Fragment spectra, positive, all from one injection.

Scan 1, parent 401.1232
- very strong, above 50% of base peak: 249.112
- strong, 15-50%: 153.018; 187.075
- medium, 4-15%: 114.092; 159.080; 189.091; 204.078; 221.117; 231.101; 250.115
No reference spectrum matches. No formula scored well. Fragments with one fitting formula: 114.092 C6H12NO+. Elutes at 2.3 min.

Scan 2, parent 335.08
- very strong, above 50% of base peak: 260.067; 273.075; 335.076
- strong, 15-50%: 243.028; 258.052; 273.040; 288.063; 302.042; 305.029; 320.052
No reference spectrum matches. No formula scored well. Elutes at 3.1 min.

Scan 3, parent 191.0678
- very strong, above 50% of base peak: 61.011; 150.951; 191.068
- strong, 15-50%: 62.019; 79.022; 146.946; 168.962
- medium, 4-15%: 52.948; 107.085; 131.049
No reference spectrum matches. No formula scored well. Fragments with one fitting formula: 107.085 C8H11+. Elutes at 1.4 min.

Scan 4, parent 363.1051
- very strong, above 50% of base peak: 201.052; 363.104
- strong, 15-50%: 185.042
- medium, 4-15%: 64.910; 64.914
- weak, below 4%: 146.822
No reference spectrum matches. No formula scored well. Elutes at 1.7 min.

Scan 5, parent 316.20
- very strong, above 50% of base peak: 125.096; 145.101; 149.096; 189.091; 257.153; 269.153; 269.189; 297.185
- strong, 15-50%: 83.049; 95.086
Ion formula C20H27O3+; adduct and structure open. What was isolated is the M+1 isotope of that ion. Elutes at 2.9 min.

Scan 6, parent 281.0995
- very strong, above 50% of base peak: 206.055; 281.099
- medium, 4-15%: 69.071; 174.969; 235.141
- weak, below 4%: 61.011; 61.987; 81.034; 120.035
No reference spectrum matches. No formula scored well. Elutes at 1.4 min.

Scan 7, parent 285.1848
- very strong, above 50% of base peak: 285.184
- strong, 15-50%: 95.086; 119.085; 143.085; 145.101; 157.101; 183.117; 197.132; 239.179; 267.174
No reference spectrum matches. No formula scored well. Fragments with one fitting formula: 157.101 C12H13+, 145.101 C11H13+, 143.085 C11H11+, 119.085 C9H11+, 95.086 C7H11+. Elutes at 2.9 min.

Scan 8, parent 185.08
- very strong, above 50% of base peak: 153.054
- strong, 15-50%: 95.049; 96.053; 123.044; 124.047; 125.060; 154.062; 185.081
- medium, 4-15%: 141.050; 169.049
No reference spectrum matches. No formula scored well. Fragments with one fitting formula: 95.049 C6H7O+. Elutes at 2.0 min.

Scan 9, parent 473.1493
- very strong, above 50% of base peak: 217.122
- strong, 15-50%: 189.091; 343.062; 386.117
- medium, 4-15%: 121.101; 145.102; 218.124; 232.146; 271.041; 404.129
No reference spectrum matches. No formula scored well. Fragments with one fitting formula: 145.102 C11H13+. Elutes at 3.8 min.

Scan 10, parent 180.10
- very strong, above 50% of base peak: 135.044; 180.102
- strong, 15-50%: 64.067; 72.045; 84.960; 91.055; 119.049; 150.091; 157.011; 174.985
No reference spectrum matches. No formula scored well. Fragments with one fitting formula: 72.045 C3H6NO+. Elutes at 1.5 min.

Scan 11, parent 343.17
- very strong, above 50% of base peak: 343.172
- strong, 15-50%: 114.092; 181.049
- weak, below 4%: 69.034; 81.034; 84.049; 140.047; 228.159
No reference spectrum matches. No formula scored well. Fragments with one fitting formula: 114.092 C6H12NO+, 81.034 C5H5O+, 69.034 C4H5O+. Elutes at 2.3 min.

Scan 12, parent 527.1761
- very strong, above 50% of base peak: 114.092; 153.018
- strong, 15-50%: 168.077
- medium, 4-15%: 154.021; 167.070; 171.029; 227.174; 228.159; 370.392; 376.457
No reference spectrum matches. No formula scored well. Fragments with one fitting formula: 114.092 C6H12NO+. Elutes at 2.0 min.

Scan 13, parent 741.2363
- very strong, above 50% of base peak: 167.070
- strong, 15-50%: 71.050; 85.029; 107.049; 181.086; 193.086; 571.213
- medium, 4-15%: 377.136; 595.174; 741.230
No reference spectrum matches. No formula scored well. Fragments with one fitting formula: 107.049 C7H7O+, 85.029 C4H5O2+, 71.050 C4H7O+. Elutes at 2.6 min.

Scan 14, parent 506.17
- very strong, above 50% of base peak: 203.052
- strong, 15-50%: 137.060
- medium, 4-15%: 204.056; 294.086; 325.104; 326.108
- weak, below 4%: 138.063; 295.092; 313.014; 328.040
[M+Na]+ of C23H30O11; a weak lead is Hovetrichoside A, COc1cc(C(CO)C(OC2OC(CO)C(O)C(O)C2O)c2ccc(O)c(OC)c2)ccc1O or something close to it. What was isolated is the M+1 isotope of that ion. Elutes at 1.4 min.

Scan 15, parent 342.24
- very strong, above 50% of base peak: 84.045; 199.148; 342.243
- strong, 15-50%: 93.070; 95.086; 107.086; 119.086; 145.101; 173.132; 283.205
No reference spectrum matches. No formula scored well. Fragments with one fitting formula: 173.132 C13H17+, 119.086 C9H11+, 107.086 C8H11+, 95.086 C7H11+, 93.070 C7H9+, 84.045 C4H6NO+. Elutes at 3.7 min.

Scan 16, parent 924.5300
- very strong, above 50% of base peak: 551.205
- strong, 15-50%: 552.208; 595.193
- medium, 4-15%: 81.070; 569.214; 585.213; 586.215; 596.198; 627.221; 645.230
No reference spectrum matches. No formula scored well. Fragments with one fitting formula: 81.070 C6H9+. Elutes at 0.8 min.

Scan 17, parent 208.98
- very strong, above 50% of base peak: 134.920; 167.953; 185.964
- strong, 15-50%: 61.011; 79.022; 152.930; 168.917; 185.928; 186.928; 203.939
Reads as inorganic or metal-containing ion. Elutes at 0.9 min.

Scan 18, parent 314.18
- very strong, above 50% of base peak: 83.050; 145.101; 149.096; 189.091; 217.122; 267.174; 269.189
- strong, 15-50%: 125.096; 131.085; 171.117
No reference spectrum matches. No formula scored well. Fragments with one fitting formula: 83.050 C5H7O+. Elutes at 3.1 min.

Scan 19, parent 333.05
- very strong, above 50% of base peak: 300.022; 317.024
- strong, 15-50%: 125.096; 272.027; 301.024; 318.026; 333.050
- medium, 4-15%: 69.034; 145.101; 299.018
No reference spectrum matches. No formula scored well. Fragments with one fitting formula: 69.034 C4H5O+. Elutes at 2.9 min.

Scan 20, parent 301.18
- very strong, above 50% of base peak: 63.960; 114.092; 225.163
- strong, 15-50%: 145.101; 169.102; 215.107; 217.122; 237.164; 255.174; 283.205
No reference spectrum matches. No formula scored well. Fragments with one fitting formula: 169.102 C13H13+, 145.101 C11H13+, 114.092 C6H12NO+. Elutes at 2.0 min.

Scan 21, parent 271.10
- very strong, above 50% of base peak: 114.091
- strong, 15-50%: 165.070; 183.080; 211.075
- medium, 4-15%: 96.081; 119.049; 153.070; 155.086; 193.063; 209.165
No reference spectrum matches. No formula scored well. Fragments with one fitting formula: 155.086 C12H11+. Elutes at 2.0 min.

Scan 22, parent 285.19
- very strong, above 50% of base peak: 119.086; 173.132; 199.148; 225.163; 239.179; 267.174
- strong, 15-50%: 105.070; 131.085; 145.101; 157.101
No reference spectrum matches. No formula scored well. Elutes at 3.5 min.

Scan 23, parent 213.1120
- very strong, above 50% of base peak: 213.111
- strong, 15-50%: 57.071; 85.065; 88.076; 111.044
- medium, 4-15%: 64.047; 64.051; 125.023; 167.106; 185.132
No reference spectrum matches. No formula scored well. Fragments with one fitting formula: 88.076 C4H10NO+, 85.065 C5H9O+, 57.071 C4H9+. Elutes at 3.0 min.

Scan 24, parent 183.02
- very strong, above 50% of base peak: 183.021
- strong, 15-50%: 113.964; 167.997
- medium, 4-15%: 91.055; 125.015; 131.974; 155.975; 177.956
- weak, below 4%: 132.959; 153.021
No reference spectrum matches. No formula scored well. Fragments with one fitting formula: 91.055 C7H7+. Elutes at 3.7 min.

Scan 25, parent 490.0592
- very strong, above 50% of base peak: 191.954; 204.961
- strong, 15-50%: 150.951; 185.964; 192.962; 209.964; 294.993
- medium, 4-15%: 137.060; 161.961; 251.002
Reads as inorganic or metal-containing ion. Elutes at 1.0 min.

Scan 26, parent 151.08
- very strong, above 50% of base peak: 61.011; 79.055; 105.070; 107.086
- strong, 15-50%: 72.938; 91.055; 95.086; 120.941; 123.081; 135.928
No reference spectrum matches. No formula scored well. Elutes at 1.4 min.

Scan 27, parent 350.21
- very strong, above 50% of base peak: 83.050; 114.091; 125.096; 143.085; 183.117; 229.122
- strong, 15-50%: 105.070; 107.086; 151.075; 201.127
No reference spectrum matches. No formula scored well. Fragments with one fitting formula: 143.085 C11H11+, 107.086 C8H11+, 105.070 C8H9+, 83.050 C5H7O+. Elutes at 2.2 min.

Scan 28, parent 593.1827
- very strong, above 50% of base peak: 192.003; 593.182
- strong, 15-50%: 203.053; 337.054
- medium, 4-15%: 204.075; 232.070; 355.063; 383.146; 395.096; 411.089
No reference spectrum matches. No formula scored well. Elutes at 1.8 min.

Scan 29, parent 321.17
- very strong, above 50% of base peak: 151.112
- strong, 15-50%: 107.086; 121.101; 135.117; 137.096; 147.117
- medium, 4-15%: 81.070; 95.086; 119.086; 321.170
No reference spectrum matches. No formula scored well. Fragments with one fitting formula: 147.117 C11H15+, 119.086 C9H11+, 107.086 C8H11+, 95.086 C7H11+, 81.070 C6H9+. Elutes at 3.7 min.

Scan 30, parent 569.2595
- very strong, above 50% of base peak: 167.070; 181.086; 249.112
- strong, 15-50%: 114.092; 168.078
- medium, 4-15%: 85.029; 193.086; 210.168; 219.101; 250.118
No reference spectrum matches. No formula scored well. Fragments with one fitting formula: 114.092 C6H12NO+, 85.029 C4H5O2+. Elutes at 2.3 min.

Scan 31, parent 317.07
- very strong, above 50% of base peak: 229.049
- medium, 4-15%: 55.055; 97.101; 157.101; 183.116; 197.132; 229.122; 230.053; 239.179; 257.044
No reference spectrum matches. No formula scored well. Fragments with one fitting formula: 97.101 C7H13+, 55.055 C4H7+. Elutes at 3.4 min.

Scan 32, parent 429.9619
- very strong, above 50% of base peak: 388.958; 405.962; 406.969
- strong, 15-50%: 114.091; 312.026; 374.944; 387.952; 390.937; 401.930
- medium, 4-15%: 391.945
Reads as inorganic or metal-containing ion. Elutes at 2.9 min.

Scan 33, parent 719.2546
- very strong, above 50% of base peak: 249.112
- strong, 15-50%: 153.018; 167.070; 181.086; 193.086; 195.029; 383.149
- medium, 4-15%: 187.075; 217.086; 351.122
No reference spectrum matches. No formula scored well. Elutes at 2.5 min.

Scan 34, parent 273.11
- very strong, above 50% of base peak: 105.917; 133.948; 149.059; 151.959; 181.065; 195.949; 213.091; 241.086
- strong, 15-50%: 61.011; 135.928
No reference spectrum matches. No formula scored well. Elutes at 1.4 min.

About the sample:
Organism or sample type: Euphorbiaceae
MS platform: Q-Exactive Plus
Preparation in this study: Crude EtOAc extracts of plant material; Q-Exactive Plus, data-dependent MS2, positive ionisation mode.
Sample: material: plant crude extract; extract: ethyl acetate; setting: New Caledonia; method: Q-Exactive Plus, ddMS2, positive mode
Data set: New Caledonian Euphorbiaceae part1
